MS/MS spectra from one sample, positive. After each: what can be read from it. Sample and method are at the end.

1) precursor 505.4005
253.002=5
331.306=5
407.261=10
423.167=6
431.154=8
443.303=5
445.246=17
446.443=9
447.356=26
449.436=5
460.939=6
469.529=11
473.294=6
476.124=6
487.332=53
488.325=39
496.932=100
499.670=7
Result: Ion formula probably C30H53N2O4+. A better scan would help confirm this. Retention 21.3 min.

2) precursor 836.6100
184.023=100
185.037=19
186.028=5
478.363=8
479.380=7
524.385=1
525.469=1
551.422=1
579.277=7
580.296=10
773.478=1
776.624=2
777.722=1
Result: Ion formula probably C48H85NO8P+. What was isolated is the M+2 isotope of that ion. Retention 20.0 min.

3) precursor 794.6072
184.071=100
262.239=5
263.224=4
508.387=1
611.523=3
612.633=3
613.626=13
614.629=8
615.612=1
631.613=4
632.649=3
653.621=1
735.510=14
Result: Ion formula probably C46H85NO7P+. Retention 19.9 min.

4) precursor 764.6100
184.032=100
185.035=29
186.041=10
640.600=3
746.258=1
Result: Tentatively the lipid PC 34:0 (C42H84NO8P, [M+H]+). What was isolated is the M+2 isotope of that ion. Estimated probability 0.57. Retention 21.8 min.

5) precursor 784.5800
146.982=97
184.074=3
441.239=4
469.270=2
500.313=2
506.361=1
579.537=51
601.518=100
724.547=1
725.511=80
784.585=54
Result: Ion formula probably C42H84NNaO8P+. Class: Glycerophospholipids. Estimated probability 0.63. Retention 21.8 min.
Fragment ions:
  146.982 = C2H5NaO4P+
  441.239 = C21H39NaO6P+
  579.537 = C37H71O4+
  601.518 = C37H70NaO4+
  725.511 = C39H75NaO8P+ (loss of C3H9N)
  784.585 = C42H84NNaO8P+ (precursor)

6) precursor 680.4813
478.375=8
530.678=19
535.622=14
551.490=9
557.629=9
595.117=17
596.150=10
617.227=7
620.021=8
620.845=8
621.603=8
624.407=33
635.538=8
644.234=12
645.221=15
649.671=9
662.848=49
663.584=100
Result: Ion formula probably C42H67NO4P+. Another ion of the same compound would help confirm this. Retention 21.0 min.

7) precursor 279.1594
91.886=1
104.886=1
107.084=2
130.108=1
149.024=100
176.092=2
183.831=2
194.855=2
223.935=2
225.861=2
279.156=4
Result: C16H23O4+; most likely C16H22O4 as [M+H]+. No structure assigned. Class: Benzene and substituted derivatives. Estimated probability 0.84. Retention 20.5 min.
Fragment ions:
  149.024 = C8H5O3+
Ranked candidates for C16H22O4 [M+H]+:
  30% Diisobutyl phthalate, CC(C)COC(=O)c1ccccc1C(=O)OCC(C)C
  7% Dibutyl phthalate, CCCCOC(=O)c1ccccc1C(=O)OCCCC
  6% Octyl hydrogen phthalate, CCCCCCCCOC(=O)c1ccccc1C(=O)O
  5% MEHP, CCCCC(CC)COC(=O)c1ccccc1C(=O)O
  52% not listed

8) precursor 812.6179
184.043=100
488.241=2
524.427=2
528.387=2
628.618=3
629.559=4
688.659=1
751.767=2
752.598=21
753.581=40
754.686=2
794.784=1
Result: Tentatively the lipid PC 38:3 (C46H86NO8P, [M+H]+). A better scan would help confirm this. Estimated probability 0.65. Retention 21.7 min.
Fragment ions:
  752.598 = C44H83NO6P+ (loss of C2H4O2)
  753.581 = C44H82O7P+ (loss of C2H5NO)

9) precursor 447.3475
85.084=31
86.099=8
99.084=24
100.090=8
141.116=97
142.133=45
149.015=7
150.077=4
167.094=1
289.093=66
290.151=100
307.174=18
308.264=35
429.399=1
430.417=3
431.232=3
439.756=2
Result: Ion formula probably C28H47O4+. Some main peaks are unassigned, so the spectrum may be mixed. Retention 20.9 min.

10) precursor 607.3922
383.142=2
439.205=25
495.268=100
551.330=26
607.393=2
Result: C38H56O4P+; most likely C38H55O4P as [M+H]+. No structure assigned. Class: Organic phosphoric acids and derivatives. Estimated probability 0.88. Retention 21.0 min.
Fragment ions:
  439.205 = C26H32O4P+
  495.268 = C30H40O4P+
  551.330 = C34H48O4P+ (loss of C4H8)
  607.393 = C38H56O4P+ (precursor)
Ranked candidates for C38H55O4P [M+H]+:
  16% CC(C)(C)c1ccc(OP(=O)(Oc2ccc(C(C)(C)C)cc2C(C)(C)C)Oc2ccc(C(C)(C)C)cc2C(C)(C)C)cc1 (in silico)
  4% (2-tert-butylphenyl) bis(2,4-ditert-butylphenyl) phosphate, CC(C)(C)c1ccc(OP(=O)(Oc2ccccc2C(C)(C)C)Oc2ccc(C(C)(C)C)cc2C(C)(C)C)c(C(C)(C)C)c1
  80% not listed

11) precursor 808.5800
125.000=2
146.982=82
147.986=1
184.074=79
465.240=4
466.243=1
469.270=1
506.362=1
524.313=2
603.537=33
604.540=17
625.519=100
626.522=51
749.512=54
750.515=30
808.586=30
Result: Tentatively the lipid PC 36:2 (C44H84NO8P, [M+Na]+). A better scan would help confirm this. Estimated probability 0.62. Retention 20.7 min.
Fragment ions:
  146.982 = C2H5NaO4P+
  465.240 = C23H39NaO6P+
  603.537 = C39H71O4+
  749.512 = C41H75NaO8P+ (loss of C3H9N)
  808.586 = C44H84NNaO8P+ (precursor)

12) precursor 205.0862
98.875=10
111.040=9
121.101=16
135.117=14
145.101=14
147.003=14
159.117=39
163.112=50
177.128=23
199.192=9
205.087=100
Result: Ion formula probably C12H13O3+. A better scan would help confirm this. Retention 19.9 min.

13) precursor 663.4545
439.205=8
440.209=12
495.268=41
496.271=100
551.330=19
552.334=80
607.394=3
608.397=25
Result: [M+H]+ of C42H63O4P, probably Tris(2,4-di-tert-butylphenyl)phosphate, CC(C)(C)c1ccc(OP(=O)(Oc2ccc(C(C)(C)C)cc2C(C)(C)C)Oc2ccc(C(C)(C)C)cc2C(C)(C)C)c(C(C)(C)C)c1. Retention 20.9 min.

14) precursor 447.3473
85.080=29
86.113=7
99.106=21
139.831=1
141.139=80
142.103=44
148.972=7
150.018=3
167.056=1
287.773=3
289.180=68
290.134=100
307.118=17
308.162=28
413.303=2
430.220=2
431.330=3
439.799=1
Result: C28H47O4+; most likely C28H46O4 as [M+H]+. No structure assigned. Some main peaks are unassigned, so the spectrum may be mixed. Retention 20.5 min.

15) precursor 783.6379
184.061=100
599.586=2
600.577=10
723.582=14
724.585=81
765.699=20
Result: Ion formula probably C45H88N2O6P+. A better scan would help confirm this. Retention 20.5 min.

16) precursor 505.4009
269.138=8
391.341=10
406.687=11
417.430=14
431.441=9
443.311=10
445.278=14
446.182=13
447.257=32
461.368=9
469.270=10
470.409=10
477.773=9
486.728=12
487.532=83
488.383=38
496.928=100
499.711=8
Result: Ion formula probably C30H53N2O4+. A better scan would help confirm this. Retention 21.7 min.

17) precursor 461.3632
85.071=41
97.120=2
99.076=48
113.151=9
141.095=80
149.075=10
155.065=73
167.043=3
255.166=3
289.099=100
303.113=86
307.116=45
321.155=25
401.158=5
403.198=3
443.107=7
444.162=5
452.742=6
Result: The ion is C29H49O4+. A better scan would help confirm this. Some main peaks are unassigned, so the spectrum may be mixed. Retention 19.8 min.

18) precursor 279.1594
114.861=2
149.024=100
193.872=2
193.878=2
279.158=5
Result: C16H23O4+; most likely C16H22O4 as [M+H]+. No structure assigned. Class: Benzene and substituted derivatives. Estimated probability 0.78. Retention 21.0 min.
Fragment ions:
  149.024 = C8H5O3+
  279.158 = C16H23O4+ (precursor)
Ranked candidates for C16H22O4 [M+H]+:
  30% Dibutyl phthalate, CCCCOC(=O)c1ccccc1C(=O)OCCCC
  6% Diisobutyl phthalate, CC(C)COC(=O)c1ccccc1C(=O)OCC(C)C
  5% Octyl hydrogen phthalate, CCCCCCCCOC(=O)c1ccccc1C(=O)O
  59% not listed

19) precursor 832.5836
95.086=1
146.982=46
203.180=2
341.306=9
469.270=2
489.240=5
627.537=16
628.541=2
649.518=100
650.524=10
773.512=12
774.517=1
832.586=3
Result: Tentatively the lipid PC 38:4 (C46H84NO8P, [M+Na]+). Estimated probability 0.50. Retention 20.5 min.
Fragment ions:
  146.982 = C2H5NaO4P+
  341.306 = C21H41O3+
  489.240 = C25H39NaO6P+
  627.537 = C41H71O4+
  773.512 = C43H75NaO8P+ (loss of C3H9N)
  832.586 = C46H84NNaO8P+ (precursor)

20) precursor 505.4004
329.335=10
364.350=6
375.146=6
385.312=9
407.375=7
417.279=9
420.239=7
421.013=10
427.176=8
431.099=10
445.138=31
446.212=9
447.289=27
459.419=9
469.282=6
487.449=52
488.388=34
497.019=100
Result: Ion formula probably C30H53N2O4+. A better scan would help confirm this. Some main peaks are unassigned, so the spectrum may be mixed. Retention 19.6 min.

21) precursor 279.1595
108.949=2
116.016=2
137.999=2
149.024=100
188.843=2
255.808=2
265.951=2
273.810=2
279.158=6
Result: C16H23O4+; most likely C16H22O4 as [M+H]+. No structure assigned. Class: Benzene and substituted derivatives. Estimated probability 0.87. Retention 19.9 min.
Fragment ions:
  149.024 = C8H5O3+
  279.158 = C16H23O4+ (precursor)
Ranked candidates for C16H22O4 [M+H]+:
  35% Dibutyl phthalate, CCCCOC(=O)c1ccccc1C(=O)OCCCC
  8% Diisobutyl phthalate, CC(C)COC(=O)c1ccccc1C(=O)OCC(C)C
  7% Octyl hydrogen phthalate, CCCCCCCCOC(=O)c1ccccc1C(=O)O
  3% 2-Methyl butyl propyl phthalate, CCCOC(=O)c1ccccc1C(=O)OCC(C)CC
  47% not listed

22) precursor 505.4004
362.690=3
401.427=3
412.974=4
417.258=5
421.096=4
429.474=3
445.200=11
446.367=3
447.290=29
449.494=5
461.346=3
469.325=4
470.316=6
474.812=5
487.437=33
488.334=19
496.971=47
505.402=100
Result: Ion formula probably C30H53N2O4+. A better scan would help confirm this. Some main peaks are unassigned, so the spectrum may be mixed. Retention 20.7 min.

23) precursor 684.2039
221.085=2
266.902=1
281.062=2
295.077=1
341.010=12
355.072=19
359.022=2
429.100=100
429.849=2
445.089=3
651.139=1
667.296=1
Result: Reads as siloxane background ion. A better scan would help confirm this. Estimated probability 0.93. Retention 21.6 min.

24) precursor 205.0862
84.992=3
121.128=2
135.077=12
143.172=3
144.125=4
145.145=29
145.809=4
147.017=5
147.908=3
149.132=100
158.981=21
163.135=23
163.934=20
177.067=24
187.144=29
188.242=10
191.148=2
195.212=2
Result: The ion is C12H13O3+. A better scan would help confirm this. Some main peaks are unassigned, so the spectrum may be mixed. Retention 20.8 min.

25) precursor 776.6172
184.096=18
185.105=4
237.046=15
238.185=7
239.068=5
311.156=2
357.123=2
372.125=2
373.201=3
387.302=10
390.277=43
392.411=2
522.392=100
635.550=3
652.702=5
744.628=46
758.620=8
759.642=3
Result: C43H87NO8P+; most likely C43H86NO8P as [M+H]+. No structure assigned. Class: Glycerophospholipids. A better scan would help confirm this. Estimated probability 0.89. Retention 20.9 min.
Fragment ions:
  184.096 = C9H14NO3+
  239.068 = C8H16O6P+
  387.302 = C22H44O3P+
  390.277 = C20H41NO4P+
  522.392 = C27H57NO6P+

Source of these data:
Organism: Homo sapiens
MS platform: LTQ Velos ETD
Method: LC-MS/MS lipidomics, positive mode
Material: cerebrospinal fluid
Clinical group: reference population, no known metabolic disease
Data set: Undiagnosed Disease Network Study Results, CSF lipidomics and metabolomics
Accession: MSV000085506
